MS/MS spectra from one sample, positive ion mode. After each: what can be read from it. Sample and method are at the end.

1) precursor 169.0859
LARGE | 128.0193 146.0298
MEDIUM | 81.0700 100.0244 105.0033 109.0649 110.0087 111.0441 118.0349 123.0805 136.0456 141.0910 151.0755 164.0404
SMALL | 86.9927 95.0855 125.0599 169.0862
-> Tentative composition C9H13O3+. Possibly formed in the source. Some main peaks are unassigned, so the spectrum may be mixed. RT = 33 s

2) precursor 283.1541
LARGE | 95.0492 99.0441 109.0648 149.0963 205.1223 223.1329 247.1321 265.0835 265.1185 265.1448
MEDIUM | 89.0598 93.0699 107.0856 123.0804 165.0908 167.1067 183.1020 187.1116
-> Ion C15H23O5+, likely [M+H]+ of C15H22O5; structure open. Estimated probability 0.76. RT = 61 s.
Peak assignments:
m/z 89.0598 C4H9O2+
m/z 93.0699 C7H9+
m/z 95.0492 C6H7O+
m/z 99.0441 C5H7O2+
m/z 107.0856 C8H11+
m/z 109.0648 C7H9O+
m/z 149.0963 C10H13O+
m/z 165.0908 C10H13O2+
m/z 167.1067 C10H15O2+
m/z 183.1020 C10H15O3+
m/z 187.1116 C13H15O+ (C2H8O4 lost)
m/z 205.1223 C13H17O2+ (C2H6O3 lost)
m/z 223.1329 C13H19O3+ (C2H4O2 lost)
m/z 247.1321 C15H19O3+ (2 H2O lost)
Possible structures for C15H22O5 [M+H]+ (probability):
0.14 artemisinin, CC1CCC2C(C)C(=O)OC3OC4(C)CCC1C32OO4
0.07 CCC1C(=O)OC2OC3(C)CCC4CCCC1C42OO3
0.06 CC1COC2OC3(C)CCC4C(C)C(=O)CC1C24OO3
0.06 CC1CCC2CC(=O)OC3(C)OC4(C)CCC1C23OO4
0.05 CC12CC3OC4CCC(=O)OC4CC3OC1CCCO2
0.62 other

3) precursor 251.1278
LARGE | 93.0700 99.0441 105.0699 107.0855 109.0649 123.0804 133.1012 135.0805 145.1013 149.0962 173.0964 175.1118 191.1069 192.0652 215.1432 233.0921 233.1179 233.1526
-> Ion C14H19O4+, likely [M+H]+ of C14H18O4; structure open. Estimated probability 0.78. RT = 95 s.
Peak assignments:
m/z 93.0700 C7H9+
m/z 99.0441 C5H7O2+
m/z 105.0699 C8H9+
m/z 107.0855 C8H11+
m/z 109.0649 C7H9O+
m/z 133.1012 C10H13+
m/z 135.0805 C9H11O+
m/z 145.1013 C11H13+
m/z 149.0962 C10H13O+
m/z 173.0964 C12H13O+ (C2H6O3 lost)
m/z 175.1118 C12H15O+ (C2H4O3 lost)
m/z 191.1069 C12H15O2+ (C2H4O2 lost)
m/z 233.1179 C14H17O3+ (H2O lost)

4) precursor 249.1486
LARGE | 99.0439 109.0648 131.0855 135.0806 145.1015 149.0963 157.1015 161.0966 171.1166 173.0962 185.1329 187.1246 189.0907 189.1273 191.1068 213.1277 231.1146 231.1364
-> Ion C15H21O3+, likely [M+H]+ of C15H20O3; structure open. Likely class: Prenol lipids. Estimated probability 0.82. RT = 104 s.
Peak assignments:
m/z 99.0439 C5H7O2+
m/z 109.0648 C7H9O+
m/z 131.0855 C10H11+
m/z 135.0806 C9H11O+
m/z 145.1015 C11H13+
m/z 149.0963 C10H13O+
m/z 157.1015 C12H13+ (C3H8O3 lost)
m/z 161.0966 C11H13O+ (C4H8O2 lost)
m/z 171.1166 C13H15+ (C2H6O3 lost)
m/z 173.0962 C12H13O+ (C3H8O2 lost)
m/z 185.1329 C14H17+ (CH2O2 + H2O lost)
m/z 189.0907 C12H13O2+ (C3H8O lost)
m/z 189.1273 C13H17O+ (C2H4O2 lost)
m/z 191.1068 C12H15O2+ (C3H6O lost)
m/z 213.1277 C15H17O+ (2 H2O lost)

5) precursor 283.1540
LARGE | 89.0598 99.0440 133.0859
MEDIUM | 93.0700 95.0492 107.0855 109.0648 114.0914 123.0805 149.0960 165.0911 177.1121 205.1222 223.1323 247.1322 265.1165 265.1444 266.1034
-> Ion C15H23O5+, likely [M+H]+ of C15H22O5; structure open. A better scan would help confirm this. Estimated probability 0.72. RT = 155 s.
Peak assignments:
m/z 89.0598 C4H9O2+
m/z 93.0700 C7H9+
m/z 95.0492 C6H7O+
m/z 99.0440 C5H7O2+
m/z 107.0855 C8H11+
m/z 109.0648 C7H9O+
m/z 133.0859 C6H13O3+
m/z 149.0960 C10H13O+
m/z 165.0911 C10H13O2+
m/z 177.1121 C8H17O4+
m/z 205.1222 C13H17O2+ (C2H6O3 lost)
m/z 223.1323 C13H19O3+ (C2H4O2 lost)
m/z 247.1322 C15H19O3+ (2 H2O lost)
m/z 265.1444 C15H21O4+ (H2O lost)
Possible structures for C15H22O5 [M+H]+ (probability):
0.27 artemisinin, CC1CCC2C(C)C(=O)OC3OC4(C)CCC1C32OO4
0.07 CCC1C(=O)OC2OC3(C)CCC4CCCC1C42OO3
0.06 CC1COC2OC3(C)CCC4C(C)C(=O)CC1C24OO3
0.05 CC1CCC2CC(=O)OC3(C)OC4(C)CCC1C23OO4
0.04 CC12CC3OC4CCC(=O)OC4CC3OC1CCCO2
0.51 other

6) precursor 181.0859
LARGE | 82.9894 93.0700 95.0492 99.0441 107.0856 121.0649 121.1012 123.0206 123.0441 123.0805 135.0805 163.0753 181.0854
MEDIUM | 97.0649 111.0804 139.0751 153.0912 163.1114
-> Ion formula C10H13O3+; adduct and structure open. Estimated probability 1.00. RT = 214 s.
Peak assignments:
m/z 93.0700 C7H9+ (C3H4O3 lost)
m/z 95.0492 C6H7O+ (C4H6O2 lost)
m/z 97.0649 C6H9O+ (C4H4O2 lost)
m/z 99.0441 C5H7O2+ (C5H6O lost)
m/z 107.0856 C8H11+ (C2H2O3 lost)
m/z 111.0804 C7H11O+ (C3H2O2 lost)
m/z 121.0649 C8H9O+ (C2H4O2 lost)
m/z 123.0441 C7H7O2+ (C3H6O lost)
m/z 135.0805 C9H11O+ (CH2O2 lost)
m/z 139.0751 C8H11O2+ (C2H2O lost)
m/z 153.0912 C9H13O2+ (CO lost)
m/z 163.0753 C10H11O2+ (H2O lost)
m/z 181.0854 C10H13O3+ (precursor)

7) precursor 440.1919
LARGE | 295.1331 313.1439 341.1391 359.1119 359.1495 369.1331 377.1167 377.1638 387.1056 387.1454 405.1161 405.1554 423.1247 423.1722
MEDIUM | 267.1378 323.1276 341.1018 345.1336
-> Ion C21H30NO9+, likely [M+NH4]+ of C21H26O9; structure open. A better scan would help confirm this. Estimated probability 0.90. RT = 268 s.
Peak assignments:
m/z 267.1378 C18H19O2+
m/z 295.1331 C19H19O3+
m/z 313.1439 C19H21O4+
m/z 323.1276 C20H19O4+
m/z 341.1018 C19H17O6+ (C2H13NO3 lost)
m/z 341.1391 C20H21O5+ (CH9NO4 lost)
m/z 345.1336 C19H21O6+ (C2H9NO3 lost)
m/z 359.1119 C19H19O7+ (C2H11NO2 lost)
m/z 359.1495 C20H23O6+ (CH7NO3 lost)
m/z 369.1331 C21H21O6+ (H9NO3 lost)
m/z 405.1554 C21H25O8+ (H2O + NH3 lost)

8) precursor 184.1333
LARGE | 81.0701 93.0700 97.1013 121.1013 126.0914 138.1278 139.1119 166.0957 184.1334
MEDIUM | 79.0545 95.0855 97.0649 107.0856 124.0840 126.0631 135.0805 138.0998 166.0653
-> Ion C10H18NO2+, likely [M+H]+ of C10H17NO2; structure open. Estimated probability 0.73. RT = 306 s.
Peak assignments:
m/z 79.0545 C6H7+
m/z 81.0701 C6H9+
m/z 93.0700 C7H9+ (C3H9NO2 lost)
m/z 95.0855 C7H11+ (C3H7NO2 lost)
m/z 97.0649 C6H9O+ (C4H9NO lost)
m/z 97.1013 C7H13+ (C3H5NO2 lost)
m/z 107.0856 C8H11+ (C2H7NO2 lost)
m/z 126.0914 C7H12NO+ (C3H6O lost)
m/z 135.0805 C9H11O+ (CH7NO lost)
m/z 138.1278 C9H16N+ (CH2O2 lost)
m/z 139.1119 C9H15O+ (CH3NO lost)
m/z 184.1334 C10H18NO2+ (precursor)

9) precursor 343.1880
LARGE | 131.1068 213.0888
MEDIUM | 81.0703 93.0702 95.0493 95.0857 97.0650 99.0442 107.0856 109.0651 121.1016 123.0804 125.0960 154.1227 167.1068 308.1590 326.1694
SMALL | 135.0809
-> Tentative composition C19H28NaO4+. Another ion of the same compound would help confirm this. Estimated probability 0.86. RT = 406 s.
Peak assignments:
m/z 81.0703 C6H9+
m/z 93.0702 C7H9+
m/z 95.0493 C6H7O+
m/z 95.0857 C7H11+
m/z 97.0650 C6H9O+
m/z 99.0442 C5H7O2+
m/z 107.0856 C8H11+
m/z 109.0651 C7H9O+
m/z 125.0960 C8H13O+
m/z 131.1068 C7H15O2+
m/z 135.0809 C9H11O+
m/z 167.1068 C10H15O2+
m/z 213.0888 C12H14NaO2+

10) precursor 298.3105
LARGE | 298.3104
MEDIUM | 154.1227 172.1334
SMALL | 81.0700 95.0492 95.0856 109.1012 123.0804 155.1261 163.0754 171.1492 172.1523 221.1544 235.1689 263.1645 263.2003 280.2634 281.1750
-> Tentative composition C19H40NO+. RT = 529 s

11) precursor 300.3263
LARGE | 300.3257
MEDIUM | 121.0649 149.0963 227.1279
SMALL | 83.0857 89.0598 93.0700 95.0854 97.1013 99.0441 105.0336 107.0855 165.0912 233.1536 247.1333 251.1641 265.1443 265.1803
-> By mass alone: 99.0441 C5H7O2+, 97.1013 C7H13+, 95.0854 C7H11+, 93.0700 C7H9+, 89.0598 C4H9O2+, 83.0857 C6H11+. Commonly read as 89.0598 (polyethylene glycol unit), though other structures fit. No confident formula. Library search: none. RT = 558 s

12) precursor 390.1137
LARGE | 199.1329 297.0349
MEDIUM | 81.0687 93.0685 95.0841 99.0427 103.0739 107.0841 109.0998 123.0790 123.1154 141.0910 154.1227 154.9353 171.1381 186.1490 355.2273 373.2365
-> By mass alone: 171.1381 C10H19O2+, 154.1227 C9H16NO+, 141.0910 C8H13O2+. Tentative formulas, best first: C16H25NO6PS+ (score 0.16, explains 51%). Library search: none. RT = 617 s

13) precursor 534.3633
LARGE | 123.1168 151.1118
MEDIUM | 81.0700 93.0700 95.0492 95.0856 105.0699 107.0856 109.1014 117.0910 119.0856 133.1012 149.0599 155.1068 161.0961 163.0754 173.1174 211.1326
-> Ion C27H52NO9+, likely [M+NH4]+ of C27H48O9; structure open. Estimated probability 0.86. RT = 626 s.
Peak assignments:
m/z 81.0700 C6H9+
m/z 93.0700 C7H9+
m/z 95.0492 C6H7O+
m/z 95.0856 C7H11+
m/z 105.0699 C8H9+
m/z 107.0856 C8H11+
m/z 109.1014 C8H13+
m/z 117.0910 C6H13O2+
m/z 119.0856 C9H11+
m/z 123.1168 C9H15+
m/z 133.1012 C10H13+
m/z 149.0599 C9H9O2+
m/z 151.1118 C10H15O+
m/z 155.1068 C9H15O2+
m/z 161.0961 C11H13O+
m/z 163.0754 C10H11O2+
m/z 173.1174 C9H17O3+
m/z 211.1326 C12H19O3+

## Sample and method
Source given for the study: environmental samples
MS platform: Q Exactive
Study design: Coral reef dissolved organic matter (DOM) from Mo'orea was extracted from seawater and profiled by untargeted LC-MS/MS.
Material: seawater DOM (PPL extract)
Setting: coral reef, Mo'orea
Method: Q Exactive LC-MS/MS, PPL extract
Dataset: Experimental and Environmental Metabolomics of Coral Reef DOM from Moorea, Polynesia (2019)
